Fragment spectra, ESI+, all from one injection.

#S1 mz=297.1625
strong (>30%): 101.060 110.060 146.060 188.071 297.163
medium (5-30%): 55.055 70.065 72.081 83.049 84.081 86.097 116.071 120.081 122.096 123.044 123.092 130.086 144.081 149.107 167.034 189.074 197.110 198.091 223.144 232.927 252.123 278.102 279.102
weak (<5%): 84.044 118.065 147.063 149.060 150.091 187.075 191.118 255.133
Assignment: Formula candidates: C15H25N2O2S+ 0.18. Small ions: 149.107 C9H13N2+, 123.092 C7H11N2+, 123.044 C7H7O2+, 122.096 C8H12N+, 120.081 C8H10N+, 118.065 C8H8N+, 116.071 C5H10NO2+, 86.097 C5H12N+, 84.081 C5H10N+, 84.044 C4H6NO+, 83.049 C5H7O+, 72.081 C4H10N+, 70.065 C4H8N+, 55.055 C4H7+. Commonly read as 86.097 (leucine or isoleucine immonium), 84.081 (lysine or pipecolate immonium), 70.065 (proline immonium), though other structures fit. RT = 2.2 min

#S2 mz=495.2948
strong (>30%): 70.065 [C4H8N+] 84.081 [C5H10N+] 86.097 [C5H12N+] 495.297 [C28H39N4O4+ precursor]
medium (5-30%): 56.050 [C3H6N+] 72.081 [C4H10N+] 84.045 [C4H6NO+] 98.096 [C6H12N+] 100.076 [C5H10NO+] 102.055 [C4H8NO2+] 110.071 [C5H8N3+] 112.112 [C7H14N+] 116.070 [C5H10NO2+] 120.080 [C8H10N+] 129.102 [C6H13N2O+] 129.139 [C7H17N2+] 130.086 136.076 [C8H10NO+] 155.118 [C8H15N2O+] 225.090 [C15H13O2+] 271.096 [C16H15O4+] 421.212 [C25H29N2O4+ (C3H10N2 lost)] 452.254 [C26H34N3O4+ (C2H5N lost)] 466.270 [C27H36N3O4+ (CH3N lost)] 467.272 478.270 [C28H36N3O4+ (NH3 lost)]
weak (<5%): 58.066 [C3H8N+] 74.060 [C3H8NO+] 81.034 [C5H5O+] 110.096 [C7H12N+] 113.071 [C5H9N2O+] 169.134 [C9H17N2O+] 213.091 [C14H13O2+] 253.086 [C16H13O3+] 303.070 322.176 [C16H24N3O4+]
Assignment: C28H39N4O4+; most likely C28H38N4O4 as [M+H]+. No structure assigned. (p = 0.79). RT = 2.0 min.
Ranked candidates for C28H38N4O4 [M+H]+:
O=C1CC2NCCCNCCCCN(CCCN1)C(=O)CCc1ccc(O)c(c1)Oc1ccc2cc1 (in silico): 17%
none of these: 83%

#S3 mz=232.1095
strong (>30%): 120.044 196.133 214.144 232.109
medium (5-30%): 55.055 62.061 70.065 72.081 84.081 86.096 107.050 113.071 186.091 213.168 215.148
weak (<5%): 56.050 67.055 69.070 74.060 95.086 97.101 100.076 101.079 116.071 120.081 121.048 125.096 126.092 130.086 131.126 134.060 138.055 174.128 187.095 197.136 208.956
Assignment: Mass differences fit HCl to 196.133. Small ions: 138.055 C7H8NO2+, 126.092 C7H12NO+, 113.071 C5H9N2O+, 107.050 C7H7O+, 100.076 C5H10NO+, 95.086 C7H11+, 86.096 C5H12N+, 84.081 C5H10N+, 74.060 C3H8NO+, 72.081 C4H10N+, 70.065 C4H8N+, 69.070 C5H9+, 67.055 C5H7+, 62.061 C2H8NO+, 55.055 C4H7+. Commonly read as 86.096 (leucine or isoleucine immonium), 84.081 (lysine or pipecolate immonium), 70.065 (proline immonium), though other structures fit. RT = 2.1 min

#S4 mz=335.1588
strong (>30%): 235.108 [C12H15N2O3+] 335.160 [C17H23N2O5+ precursor]
medium (5-30%): 84.081 [C5H10N+] 291.170 [C16H23N2O3+ (CO2 lost)]
weak (<5%): 55.055 [C4H7+] 59.050 70.065 [C4H8N+] 72.081 [C4H10N+] 81.034 82.065 83.049 [C5H7O+] 86.097 [C5H12N+] 101.060 [C5H9O2+] 110.071 111.044 116.071 [C5H10NO2+] 120.081 [C8H10N+] 127.039 129.102 130.086 135.055 [C7H7N2O+] 173.128 191.118 [C11H15N2O+] 210.112 225.124 [C11H17N2O3+] 236.111 289.203 290.149 292.173 317.149
Assignment: Tentative composition C17H23N2O5+. This scan alone may not settle the call. (p = 0.75). RT = 2.0 min

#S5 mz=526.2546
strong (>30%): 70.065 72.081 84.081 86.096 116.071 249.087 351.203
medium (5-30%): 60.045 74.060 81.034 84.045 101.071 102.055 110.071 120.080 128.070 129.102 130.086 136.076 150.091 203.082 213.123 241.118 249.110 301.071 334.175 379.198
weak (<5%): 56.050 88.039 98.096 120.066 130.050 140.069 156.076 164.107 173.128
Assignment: Small ions: 120.080 C8H10N+, 116.071 C5H10NO2+, 102.055 C4H8NO2+, 101.071 C4H9N2O+, 86.096 C5H12N+, 84.081 C5H10N+, 84.045 C4H6NO+, 74.060 C3H8NO+, 72.081 C4H10N+, 70.065 C4H8N+, 60.045 C2H6NO+. Commonly read as 120.080 (phenylalanine immonium), 86.096 (leucine or isoleucine immonium), 84.081 (lysine or pipecolate immonium), though other structures fit. RT = 2.1 min

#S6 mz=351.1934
strong (>30%): 70.065 [C4H8N+] 72.081 [C4H10N+] 81.034 [C5H5O+] 84.081 [C5H10N+] 86.097 [C5H12N+] 116.071 [C5H10NO2+] 351.191 [C18H27N2O5+ precursor]
medium (5-30%): 60.045 [C2H6NO+] 69.070 [C5H9+] 84.045 [C4H6NO+] 101.060 [C5H9O2+] 102.055 [C4H8NO2+] 110.071 120.081 [C8H10N+] 122.071 127.039 [C6H7O3+] 128.070 [C6H10NO2+] 129.102 [C6H13N2O+] 130.087 133.065 [C9H9O+] 136.075 [C8H10NO+] 143.118 [C7H15N2O+] 161.059 [C10H9O2+] 192.101 [C11H14NO2+] 207.113 [C11H15N2O2+] 233.128 [C13H17N2O2+] 251.139 [C13H19N2O3+] 333.142
weak (<5%): 56.050 [C3H6N+] 104.053 175.075 [C11H11O2+] 175.119 180.101 [C10H14NO2+] 291.134 [C15H19N2O4+ (C3H8O lost)] 301.190 332.132
Assignment: Tentative composition C18H27N2O5+. (p = 0.54). RT = 1.9 min

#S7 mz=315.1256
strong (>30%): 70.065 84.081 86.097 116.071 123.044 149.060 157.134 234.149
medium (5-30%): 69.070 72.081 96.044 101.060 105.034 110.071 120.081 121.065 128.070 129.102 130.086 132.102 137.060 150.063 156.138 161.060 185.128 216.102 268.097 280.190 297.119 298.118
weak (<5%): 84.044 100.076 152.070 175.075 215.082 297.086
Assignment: Formula candidates: C17H20N2O2P+ 0.39. Small ions: 120.081 C8H10N+, 116.071 C5H10NO2+, 110.071 C5H8N3+, 86.097 C5H12N+, 84.081 C5H10N+, 72.081 C4H10N+, 70.065 C4H8N+, 69.070 C5H9+. Commonly read as 86.097 (leucine or isoleucine immonium), 84.081 (lysine or pipecolate immonium), 70.065 (proline immonium), though other structures fit. RT = 2.2 min

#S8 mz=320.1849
strong (>30%): 320.185 [C18H26NO4+ precursor]
medium (5-30%): 70.065 [C4H8N+] 72.081 [C4H10N+] 84.081 [C5H10N+] 86.096 [C5H12N+] 101.060 [C5H9O2+] 116.071 [C5H10NO2+] 220.133 [C13H18NO2+]
weak (<5%): 55.055 [C4H7+] 83.049 [C5H7O+] 84.044 [C4H6NO+] 89.042 100.075 [C5H10NO+] 107.049 [C7H7O+] 107.085 [C8H11+] 110.071 114.055 [C5H8NO2+] 120.081 [C8H10N+] 123.079 124.083 125.096 [C8H13O+] 127.039 [C6H7O3+] 128.071 [C6H10NO2+] 130.065 [C9H8N+] 130.086 136.076 [C8H10NO+] 149.060 [C9H9O2+] 156.080 176.107 [C11H14NO+] 177.054 [C10H9O3+] 177.102 184.112 [C13H14N+] 191.085 [C15H11+] 219.111 221.137 301.117
Assignment: C18H26NO4+; most likely C18H25NO4 as [M+H]+. No structure assigned. (p = 0.71). RT = 2.1 min

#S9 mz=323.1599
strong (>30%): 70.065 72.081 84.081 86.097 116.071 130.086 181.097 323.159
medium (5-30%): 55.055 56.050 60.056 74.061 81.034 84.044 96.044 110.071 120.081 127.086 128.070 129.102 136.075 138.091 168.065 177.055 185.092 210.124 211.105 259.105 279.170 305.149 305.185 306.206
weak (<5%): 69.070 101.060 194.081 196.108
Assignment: Formula candidates: C16H23N2O5+ 0.86. If right, neutral C16H22N2O5, [M+H]+. Under C16H23N2O5+: fragment formulas: 305.149 C16H21N2O4+, 279.170 C15H23N2O3+, 194.081 C10H12NO3+, 185.092 C8H13N2O3+, 181.097 C9H13N2O2+, 177.055 C10H9O3+, 168.065 C8H10NO3+, 138.091 C8H12NO+, 136.075 C8H10NO+, 129.102 C6H13N2O+, 128.070 C6H10NO2+, 127.086 C6H11N2O+, 120.081 C8H10N+, 116.071 C5H10NO2+, 101.060 C5H9O2+, 96.044 C5H6NO+, 86.097 C5H12N+, 84.081 C5H10N+, 84.044 C4H6NO+, 81.034 C5H5O+, 74.061 C3H8NO+, 72.081 C4H10N+, 70.065 C4H8N+, 69.070 C5H9+, 56.050 C3H6N+, 55.055 C4H7+. Mass differences fit H2O to 305.149, C8H13NO5 to 120.081. RT = 1.8 min

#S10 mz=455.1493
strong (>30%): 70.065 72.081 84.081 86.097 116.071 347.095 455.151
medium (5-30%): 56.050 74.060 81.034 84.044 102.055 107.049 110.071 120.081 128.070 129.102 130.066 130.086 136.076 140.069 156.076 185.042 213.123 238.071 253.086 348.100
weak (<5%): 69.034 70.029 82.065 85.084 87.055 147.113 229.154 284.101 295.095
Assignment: Small ions: 156.076 C6H10N3O2+, 130.066 C9H8N+, 120.081 C8H10N+, 116.071 C5H10NO2+, 102.055 C4H8NO2+, 86.097 C5H12N+, 84.081 C5H10N+, 84.044 C4H6NO+, 74.060 C3H8NO+, 72.081 C4H10N+, 70.065 C4H8N+, 56.050 C3H6N+. Commonly read as 130.066 (indole methylene), 120.081 (phenylalanine immonium), 86.097 (leucine or isoleucine immonium), though other structures fit. RT = 2.0 min

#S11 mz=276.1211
strong (>30%): 176.071 [C10H10NO2+] 276.122 [C15H18NO4+ precursor]
medium (5-30%): 55.055 [C4H7+] 70.065 [C4H8N+] 83.049 [C5H7O+] 84.081 [C5H10N+] 86.097 [C5H12N+] 101.060 [C5H9O2+] 116.070 [C5H10NO2+] 177.074
weak (<5%): 59.050 [C3H7O+] 71.069 72.081 [C4H10N+] 81.033 84.044 102.062 110.071 120.080 123.044 124.112 129.102 130.065 130.086 139.086 146.059 175.086 188.070 [C11H10NO2+ (C4H8O2 lost)] 191.039 216.113 227.140 230.174 232.096 234.122 258.078 259.142 266.032
Assignment: Tentative composition C15H18NO4+. (p = 0.70). RT = 2.0 min

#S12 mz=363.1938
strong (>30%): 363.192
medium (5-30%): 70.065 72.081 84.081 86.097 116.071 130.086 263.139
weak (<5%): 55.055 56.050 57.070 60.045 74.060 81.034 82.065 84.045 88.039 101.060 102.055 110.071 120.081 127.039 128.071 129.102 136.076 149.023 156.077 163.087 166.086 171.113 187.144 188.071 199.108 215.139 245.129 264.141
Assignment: Formula candidates: C16H31N2O5S+ 0.15. Small ions: 120.081 C8H10N+, 116.071 C5H10NO2+, 102.055 C4H8NO2+, 101.060 C5H9O2+, 88.039 C3H6NO2+, 86.097 C5H12N+, 84.081 C5H10N+, 84.045 C4H6NO+, 82.065 C5H8N+, 81.034 C5H5O+, 74.060 C3H8NO+, 72.081 C4H10N+, 70.065 C4H8N+, 60.045 C2H6NO+, 57.070 C4H9+, 56.050 C3H6N+, 55.055 C4H7+. Commonly read as 120.081 (phenylalanine immonium), 86.097 (leucine or isoleucine immonium), 84.081 (lysine or pipecolate immonium), though other structures fit. RT = 1.8 min

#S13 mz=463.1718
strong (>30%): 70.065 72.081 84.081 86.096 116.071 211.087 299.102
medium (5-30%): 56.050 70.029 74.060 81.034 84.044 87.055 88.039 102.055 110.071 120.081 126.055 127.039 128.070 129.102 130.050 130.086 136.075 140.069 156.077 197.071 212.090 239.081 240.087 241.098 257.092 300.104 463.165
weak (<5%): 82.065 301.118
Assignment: Reads as metal adduct ion. (p = 0.65). RT = 1.9 min

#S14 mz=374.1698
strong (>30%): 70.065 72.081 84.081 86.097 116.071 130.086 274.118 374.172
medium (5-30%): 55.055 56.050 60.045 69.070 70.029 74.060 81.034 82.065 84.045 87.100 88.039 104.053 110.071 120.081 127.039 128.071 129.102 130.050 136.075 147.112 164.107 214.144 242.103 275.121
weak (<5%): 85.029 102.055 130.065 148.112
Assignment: Formula candidates: C19H24N3O5+ 0.43. Small ions: 147.112 C6H15N2O2+, 130.050 C5H8NO3+, 120.081 C8H10N+, 116.071 C5H10NO2+, 88.039 C3H6NO2+, 86.097 C5H12N+, 84.081 C5H10N+, 84.045 C4H6NO+, 82.065 C5H8N+, 74.060 C3H8NO+, 72.081 C4H10N+, 70.065 C4H8N+, 70.029 C3H4NO+, 69.070 C5H9+, 60.045 C2H6NO+, 56.050 C3H6N+, 55.055 C4H7+. Commonly read as 120.081 (phenylalanine immonium), 86.097 (leucine or isoleucine immonium), 84.081 (lysine or pipecolate immonium), though other structures fit. RT = 1.8 min

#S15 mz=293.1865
strong (>30%): 70.065 [C4H8N+] 84.081 [C5H10N+] 86.097 [C5H12N+] 293.185 [C16H25N2O3+ precursor]
medium (5-30%): 72.081 [C4H10N+] 74.060 [C3H8NO+] 84.044 [C4H6NO+] 110.071 116.071 [C5H10NO2+] 120.081 [C8H10N+] 129.102 [C6H13N2O+] 130.086 136.076 [C8H10NO+] 143.118 [C7H15N2O+] 275.138 276.134
weak (<5%): 55.055 [C4H7+] 56.050 [C3H6N+] 60.045 [C2H6NO+] 69.070 [C5H9+] 82.065 [C5H8N+] 85.084 88.039 [C3H6NO2+] 101.060 107.049 [C7H7O+] 113.071 127.039 [C6H7O3+] 128.071 132.102 146.060 [C9H8NO+] 175.086 [C10H11N2O+] 175.119 193.134 202.086 221.153 [C14H21O2+ (C2H4N2O lost)] 247.144 [C14H19N2O2+ (C2H6O lost)]
Assignment: Tentative composition C16H25N2O3+. (p = 0.66). RT = 1.8 min

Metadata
Species: Mus musculus
Acquired on: Q Exactive
Study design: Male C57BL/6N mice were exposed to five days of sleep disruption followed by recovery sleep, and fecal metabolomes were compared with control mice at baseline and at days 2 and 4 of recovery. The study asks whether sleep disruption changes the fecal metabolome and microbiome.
Material: feces
Method: C18 UHPLC, Q Exactive, positive mode
Strain: C57BL/6N
Data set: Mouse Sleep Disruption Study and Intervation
